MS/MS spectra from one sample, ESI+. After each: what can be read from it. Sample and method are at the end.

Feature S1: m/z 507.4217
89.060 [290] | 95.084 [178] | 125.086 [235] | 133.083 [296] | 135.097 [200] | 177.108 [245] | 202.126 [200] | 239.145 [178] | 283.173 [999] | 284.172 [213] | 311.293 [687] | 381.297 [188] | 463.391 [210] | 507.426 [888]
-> Ion formula probably C28H59O7+. This scan alone may not settle the call. Much of the strong signal is not assigned to this ion. Observed at 7.8 min.

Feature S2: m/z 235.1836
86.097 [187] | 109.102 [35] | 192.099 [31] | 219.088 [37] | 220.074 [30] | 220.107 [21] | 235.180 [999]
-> Fragments with one fitting formula: 86.097 C5H12N+. Candidate ion formulas, none certain: C11H27N2OS+ 0.16. Observed at 7.8 min.

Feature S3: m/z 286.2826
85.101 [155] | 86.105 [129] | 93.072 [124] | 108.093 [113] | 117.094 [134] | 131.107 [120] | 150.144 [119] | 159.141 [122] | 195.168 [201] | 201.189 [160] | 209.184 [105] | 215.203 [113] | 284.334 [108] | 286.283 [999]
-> Fragments with one fitting formula: 85.101 C6H13+. Observed at 8.1 min.

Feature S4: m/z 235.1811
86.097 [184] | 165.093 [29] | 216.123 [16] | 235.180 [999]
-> C14H23N2O+; most likely C14H22N2O as [M+H]+. No structure assigned. Observed at 8.4 min.
Peaks: 235.180 C14H23N2O+ precursor; 86.097 C5H12N+

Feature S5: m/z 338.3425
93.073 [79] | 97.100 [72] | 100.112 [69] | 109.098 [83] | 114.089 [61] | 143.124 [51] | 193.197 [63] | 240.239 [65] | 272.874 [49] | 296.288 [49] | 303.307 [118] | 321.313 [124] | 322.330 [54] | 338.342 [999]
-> C22H44NO+; most likely C22H43NO as [M+H]+. No structure assigned. Observed at 8.3 min.

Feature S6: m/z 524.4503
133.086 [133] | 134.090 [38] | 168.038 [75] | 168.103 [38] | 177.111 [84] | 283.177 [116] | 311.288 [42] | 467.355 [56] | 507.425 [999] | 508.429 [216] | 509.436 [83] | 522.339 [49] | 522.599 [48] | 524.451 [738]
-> C28H62NO7+; most likely C28H58O7 as [M+NH4]+. No structure assigned. Likely class: Organooxygen compounds. This scan alone may not settle the call. Observed at 7.8 min.
Peaks: 524.451 C28H62NO7+ precursor; 507.425 C28H59O7+ (loss of NH3)
Possible structures for C28H58O7 [M+NH4]+ (probability): CCCCCCCCCCCCCCCCOCCOCCOCCOCCOCCOCCO: 0.47; something else: 0.53

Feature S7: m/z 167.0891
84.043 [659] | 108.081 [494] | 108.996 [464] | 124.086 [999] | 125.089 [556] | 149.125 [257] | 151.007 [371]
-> Ion formula probably C9H12NO2+. What was isolated is the M+1 isotope of that ion. Observed at 8.0 min.

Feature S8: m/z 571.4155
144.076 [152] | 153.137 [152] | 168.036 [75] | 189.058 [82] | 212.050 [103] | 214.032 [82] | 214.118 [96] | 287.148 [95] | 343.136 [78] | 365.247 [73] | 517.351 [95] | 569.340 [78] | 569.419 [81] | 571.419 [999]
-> The ion is C30H60NaO8+. Another ion of the same compound would help confirm this. Observed at 8.0 min.

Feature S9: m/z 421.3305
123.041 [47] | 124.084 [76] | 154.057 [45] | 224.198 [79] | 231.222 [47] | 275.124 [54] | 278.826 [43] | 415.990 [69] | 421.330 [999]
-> The ion is C26H45O4+. This scan alone may not settle the call. Observed at 8.4 min.

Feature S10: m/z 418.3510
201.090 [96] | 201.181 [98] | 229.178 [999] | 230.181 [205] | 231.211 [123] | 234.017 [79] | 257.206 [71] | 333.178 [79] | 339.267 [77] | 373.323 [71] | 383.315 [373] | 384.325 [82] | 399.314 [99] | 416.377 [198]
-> Ion formula probably C23H48NO5+. Observed at 7.9 min.
Peaks: 383.315 C23H43O4+ (loss of H2O + NH3); 229.178 C13H25O3+

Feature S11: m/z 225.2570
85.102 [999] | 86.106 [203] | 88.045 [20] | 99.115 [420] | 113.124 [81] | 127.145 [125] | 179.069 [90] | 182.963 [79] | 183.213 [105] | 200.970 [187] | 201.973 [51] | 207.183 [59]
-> The ion is C16H33+. This scan alone may not settle the call. Observed at 7.9 min.

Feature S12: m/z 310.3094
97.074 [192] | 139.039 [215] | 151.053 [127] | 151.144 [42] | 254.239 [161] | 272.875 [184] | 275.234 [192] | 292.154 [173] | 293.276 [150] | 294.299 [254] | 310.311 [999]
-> Ion formula probably C20H40NO+. This scan alone may not settle the call. Observed at 7.8 min.

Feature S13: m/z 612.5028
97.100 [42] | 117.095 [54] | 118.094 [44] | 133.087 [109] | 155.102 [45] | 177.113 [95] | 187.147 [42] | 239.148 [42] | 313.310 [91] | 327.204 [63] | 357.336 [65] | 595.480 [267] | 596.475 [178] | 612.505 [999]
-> Ion formula probably C32H70NO9+. Observed at 7.8 min.
Peaks: 612.505 C32H70NO9+ precursor; 596.475 C31H66NO9+ (loss of CH4); 595.480 C32H67O9+ (loss of NH3); 313.310 C20H41O2+; 239.148 C10H23O6+; 187.147 C14H19+; 97.100 C7H13+

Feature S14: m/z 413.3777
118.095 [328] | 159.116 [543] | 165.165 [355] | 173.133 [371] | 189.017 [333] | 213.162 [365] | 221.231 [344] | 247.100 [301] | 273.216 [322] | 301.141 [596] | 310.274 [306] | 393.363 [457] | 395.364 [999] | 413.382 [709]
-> The ion is C29H49O+. Observed at 8.3 min.

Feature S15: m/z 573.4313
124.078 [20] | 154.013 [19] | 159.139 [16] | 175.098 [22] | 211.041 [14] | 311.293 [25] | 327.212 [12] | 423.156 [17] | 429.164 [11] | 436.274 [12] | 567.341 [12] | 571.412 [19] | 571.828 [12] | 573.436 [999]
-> Ion formula probably C30H62NaO8+. Another ion of the same compound would help confirm this. Observed at 7.8 min.

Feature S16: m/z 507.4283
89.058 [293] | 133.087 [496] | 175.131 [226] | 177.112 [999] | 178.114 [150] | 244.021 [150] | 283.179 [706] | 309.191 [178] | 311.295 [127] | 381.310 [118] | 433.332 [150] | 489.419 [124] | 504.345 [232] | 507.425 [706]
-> C28H59O7+; most likely C28H58O7 as [M+H]+. No structure assigned. This scan alone may not settle the call. Observed at 7.8 min.
Peaks: 507.425 C28H59O7+ precursor; 309.191 C14H29O7+; 175.131 C9H19O3+
Possible structures for C28H58O7 [M+H]+ (probability): CCCCCCCCCCCCCCCCOCCOCCOCCOCCOCCOCCO: 0.35; something else: 0.65

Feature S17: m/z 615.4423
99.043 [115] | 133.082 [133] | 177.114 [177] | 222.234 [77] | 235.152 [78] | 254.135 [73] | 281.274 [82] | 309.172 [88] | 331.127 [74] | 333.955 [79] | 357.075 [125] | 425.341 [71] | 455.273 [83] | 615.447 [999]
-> The ion is C32H64NaO9+. Another ion of the same compound would help confirm this. Observed at 8.0 min.

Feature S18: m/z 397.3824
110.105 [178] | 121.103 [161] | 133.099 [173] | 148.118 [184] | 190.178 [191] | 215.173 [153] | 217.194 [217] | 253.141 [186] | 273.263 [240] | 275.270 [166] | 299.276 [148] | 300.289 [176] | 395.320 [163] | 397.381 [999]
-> Ion formula probably C29H49+. Much of the strong signal is not assigned to this ion. Observed at 8.2 min.

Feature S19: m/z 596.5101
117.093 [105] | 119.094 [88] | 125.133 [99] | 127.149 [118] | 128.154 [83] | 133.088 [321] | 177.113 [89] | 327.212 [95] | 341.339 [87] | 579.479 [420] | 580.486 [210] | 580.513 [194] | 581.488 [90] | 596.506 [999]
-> Ion formula probably C32H70NO8+. Observed at 8.3 min.

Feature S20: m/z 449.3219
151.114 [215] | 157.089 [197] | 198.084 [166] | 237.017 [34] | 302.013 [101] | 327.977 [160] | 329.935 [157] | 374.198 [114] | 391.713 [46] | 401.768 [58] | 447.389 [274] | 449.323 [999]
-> Ion formula probably C25H46NaO5+. Another ion of the same compound would help confirm this. Observed at 8.1 min.

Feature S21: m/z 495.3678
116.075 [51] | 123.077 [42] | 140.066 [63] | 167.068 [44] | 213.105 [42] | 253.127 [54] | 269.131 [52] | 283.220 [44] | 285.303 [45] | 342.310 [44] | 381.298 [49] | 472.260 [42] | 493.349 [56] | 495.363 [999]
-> Ion formula probably C27H52NaO6+. Another ion of the same compound would help confirm this. Observed at 7.7 min.

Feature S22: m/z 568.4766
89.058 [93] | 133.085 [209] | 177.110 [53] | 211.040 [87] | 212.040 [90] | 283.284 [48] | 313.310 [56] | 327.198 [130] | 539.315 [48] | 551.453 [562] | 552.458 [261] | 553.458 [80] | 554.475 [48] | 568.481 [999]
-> Ion formula probably C30H66NO8+. This scan alone may not settle the call. Observed at 7.8 min.
Peaks: 568.481 C30H66NO8+ precursor; 551.453 C30H63O8+ (loss of NH3)
Possible structures for C30H62O8 [M+NH4]+ (probability): CCCCCCCCCCCCCCCCOCCOCCOCCOCCOCCOCCOCCO: 0.27; something else: 0.73

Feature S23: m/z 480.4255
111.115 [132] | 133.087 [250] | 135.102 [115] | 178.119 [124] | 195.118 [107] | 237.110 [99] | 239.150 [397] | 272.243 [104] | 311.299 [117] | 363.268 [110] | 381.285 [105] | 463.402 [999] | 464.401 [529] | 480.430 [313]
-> Ion formula probably C26H58NO6+. Another ion of the same compound would help confirm this. Observed at 7.8 min.
Peaks: 480.430 C26H58NO6+ precursor; 463.402 C26H55O6+ (loss of NH3); 239.150 C10H23O6+; 135.102 C6H15O3+

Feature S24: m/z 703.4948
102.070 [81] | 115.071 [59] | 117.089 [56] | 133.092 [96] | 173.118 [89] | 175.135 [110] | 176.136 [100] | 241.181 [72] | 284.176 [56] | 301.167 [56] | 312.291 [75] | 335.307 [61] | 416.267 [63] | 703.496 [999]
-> Ion formula probably C36H72NaO11+. Another ion of the same compound would help confirm this. Observed at 8.0 min.

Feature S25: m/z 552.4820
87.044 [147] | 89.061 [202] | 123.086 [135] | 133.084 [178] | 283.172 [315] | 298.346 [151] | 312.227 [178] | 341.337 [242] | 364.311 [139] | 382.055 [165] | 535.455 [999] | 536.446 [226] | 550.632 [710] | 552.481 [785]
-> Ion formula probably C30H66NO7+. This scan alone may not settle the call. Observed at 8.4 min.

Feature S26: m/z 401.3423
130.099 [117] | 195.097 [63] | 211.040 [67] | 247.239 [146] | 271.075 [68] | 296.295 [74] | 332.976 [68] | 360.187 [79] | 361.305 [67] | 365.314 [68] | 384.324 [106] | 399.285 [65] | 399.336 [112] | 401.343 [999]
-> The ion is C27H45O2+. This scan alone may not settle the call. Observed at 8.0 min.

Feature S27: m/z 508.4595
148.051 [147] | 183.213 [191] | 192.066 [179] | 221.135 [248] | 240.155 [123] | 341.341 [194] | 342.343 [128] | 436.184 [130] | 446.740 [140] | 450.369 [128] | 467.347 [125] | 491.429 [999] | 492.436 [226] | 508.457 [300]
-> Ion formula probably C28H62NO6+. This scan alone may not settle the call. Observed at 8.4 min.

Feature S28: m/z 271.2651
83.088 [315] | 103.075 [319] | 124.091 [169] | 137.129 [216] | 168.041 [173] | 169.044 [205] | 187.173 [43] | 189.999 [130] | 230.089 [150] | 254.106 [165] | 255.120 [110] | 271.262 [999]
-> Ion formula probably C17H35O2+. This scan alone may not settle the call. Observed at 7.8 min.

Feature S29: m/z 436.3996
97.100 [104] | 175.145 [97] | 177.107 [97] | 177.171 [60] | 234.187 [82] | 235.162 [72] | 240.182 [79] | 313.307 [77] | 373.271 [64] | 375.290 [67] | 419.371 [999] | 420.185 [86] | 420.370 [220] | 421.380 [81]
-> The ion is C24H54NO5+. Likely class: Organooxygen compounds. This scan alone may not settle the call. Observed at 7.9 min.
Peaks: 420.370 C23H50NO5+ (loss of CH4); 419.371 C24H51O5+ (loss of NH3); 97.100 C7H13+

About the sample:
Organism or sample type: Homo sapiens
MS platform: maXis
Preparation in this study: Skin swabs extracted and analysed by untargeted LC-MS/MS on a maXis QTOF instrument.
Clinical group: psoriasis
Material: skin swab
Title: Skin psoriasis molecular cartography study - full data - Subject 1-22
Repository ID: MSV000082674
